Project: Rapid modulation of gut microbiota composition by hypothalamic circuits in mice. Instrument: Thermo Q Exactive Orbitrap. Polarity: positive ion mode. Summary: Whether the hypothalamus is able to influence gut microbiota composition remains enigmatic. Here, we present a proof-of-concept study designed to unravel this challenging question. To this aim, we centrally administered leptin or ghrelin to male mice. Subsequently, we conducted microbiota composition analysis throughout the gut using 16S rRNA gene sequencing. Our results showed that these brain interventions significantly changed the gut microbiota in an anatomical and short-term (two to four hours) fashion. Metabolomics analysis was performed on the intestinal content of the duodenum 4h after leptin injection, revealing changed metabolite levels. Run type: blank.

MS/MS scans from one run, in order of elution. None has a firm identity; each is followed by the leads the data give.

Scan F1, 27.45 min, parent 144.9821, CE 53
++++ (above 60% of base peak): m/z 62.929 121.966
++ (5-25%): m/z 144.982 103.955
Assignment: Likely inorganic or metal-containing ion. Confidence 0.80.

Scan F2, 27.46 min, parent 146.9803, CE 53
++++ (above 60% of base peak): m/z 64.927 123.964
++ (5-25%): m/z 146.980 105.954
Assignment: Likely inorganic or metal-containing ion. Confidence 0.80.

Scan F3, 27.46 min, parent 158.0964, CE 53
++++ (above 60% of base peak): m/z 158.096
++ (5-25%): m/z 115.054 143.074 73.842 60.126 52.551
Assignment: The ion is C11H12N+. Confidence 1.00.
Peaks:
- 158.096 = C11H12N+ (precursor)
- 143.074 = C10H9N+•
- 115.054 = C9H7+ (loss of C2H5N)
Ranked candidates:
- 2,6-Dimethylquinoline, Cc1ccc2nc(C)ccc2c1 as [M+H]+, p=0.07
- Cc1ccc2ccccc2[n+]1C as [M]+, p=0.05
- other, p=0.88

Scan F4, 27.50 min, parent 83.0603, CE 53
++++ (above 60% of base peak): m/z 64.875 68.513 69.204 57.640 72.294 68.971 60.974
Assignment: The ion is C4H7N2+. This scan alone may not settle the call. Much of the strong signal is not assigned to this ion.

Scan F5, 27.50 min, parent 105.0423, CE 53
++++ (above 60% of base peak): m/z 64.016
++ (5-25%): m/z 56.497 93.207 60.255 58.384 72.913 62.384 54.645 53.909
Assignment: Best ion formula, uncertain: C4H6N2Na+. This scan alone may not settle the call. Confidence 0.75.
Peaks:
- 64.016 = C2H3NNa+ (loss of C2H3N)

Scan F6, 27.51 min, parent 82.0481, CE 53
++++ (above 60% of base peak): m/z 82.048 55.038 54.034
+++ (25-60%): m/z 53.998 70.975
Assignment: The ion is C4H5N2+. The selected precursor is its M+1 isotope peak.

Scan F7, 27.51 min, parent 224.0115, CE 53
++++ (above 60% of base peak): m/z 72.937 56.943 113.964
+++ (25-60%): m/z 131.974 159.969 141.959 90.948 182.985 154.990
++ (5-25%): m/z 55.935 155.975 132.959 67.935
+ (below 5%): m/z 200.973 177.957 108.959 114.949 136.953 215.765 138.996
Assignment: Likely inorganic or metal-containing ion. Confidence 0.80.

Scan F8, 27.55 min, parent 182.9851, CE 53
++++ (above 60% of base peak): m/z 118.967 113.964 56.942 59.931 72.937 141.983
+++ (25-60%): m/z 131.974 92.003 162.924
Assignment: Likely inorganic or metal-containing ion. Confidence 0.80.

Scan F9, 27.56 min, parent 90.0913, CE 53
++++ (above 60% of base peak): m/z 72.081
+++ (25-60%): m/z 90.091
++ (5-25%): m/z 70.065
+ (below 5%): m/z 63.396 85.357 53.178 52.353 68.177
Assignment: [M+H]+ of C4H11NO, probably Dimethylethanolamine, CN(C)CCO. Likely class: Organonitrogen compounds. Confidence 0.77.
Peaks:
- 90.091 = C4H12NO+ (precursor)
- 72.081 = C4H10N+ (loss of H2O)
Ranked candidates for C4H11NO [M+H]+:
- Dimethylethanolamine, CN(C)CCO, p=0.77
- other, p=0.23

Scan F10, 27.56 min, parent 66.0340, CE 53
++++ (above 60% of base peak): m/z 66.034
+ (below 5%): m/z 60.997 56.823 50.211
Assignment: Best ion formula, uncertain: C4H4N+. Another ion of the same compound would help confirm this.

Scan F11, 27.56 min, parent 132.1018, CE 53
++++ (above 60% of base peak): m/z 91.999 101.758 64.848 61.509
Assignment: The ion is C6H14NO2+. This scan alone may not settle the call. Much of the strong signal is not assigned to this ion.

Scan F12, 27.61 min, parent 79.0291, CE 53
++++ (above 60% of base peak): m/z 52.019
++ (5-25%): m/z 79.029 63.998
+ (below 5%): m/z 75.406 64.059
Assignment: Likely formula C4H2N2 ([M+H]+, ion C4H3N2+). Confidence 0.75.
Peaks:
- 79.029 = C4H3N2+ (precursor)
- 52.019 = C3H2N+ (loss of HCN)

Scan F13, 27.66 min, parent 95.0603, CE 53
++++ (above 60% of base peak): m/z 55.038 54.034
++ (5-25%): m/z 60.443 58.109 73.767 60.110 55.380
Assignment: The ion is C5H7N2+. Much of the strong signal is not assigned to this ion.

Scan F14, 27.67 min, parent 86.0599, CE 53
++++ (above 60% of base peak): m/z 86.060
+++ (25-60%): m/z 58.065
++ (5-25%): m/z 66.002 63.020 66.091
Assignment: Best ion formula, uncertain: C4H8NO+.

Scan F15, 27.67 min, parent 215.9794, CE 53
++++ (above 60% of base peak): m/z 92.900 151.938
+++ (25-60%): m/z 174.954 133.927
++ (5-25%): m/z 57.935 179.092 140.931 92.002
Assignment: Likely inorganic or metal-containing ion. Confidence 0.80.
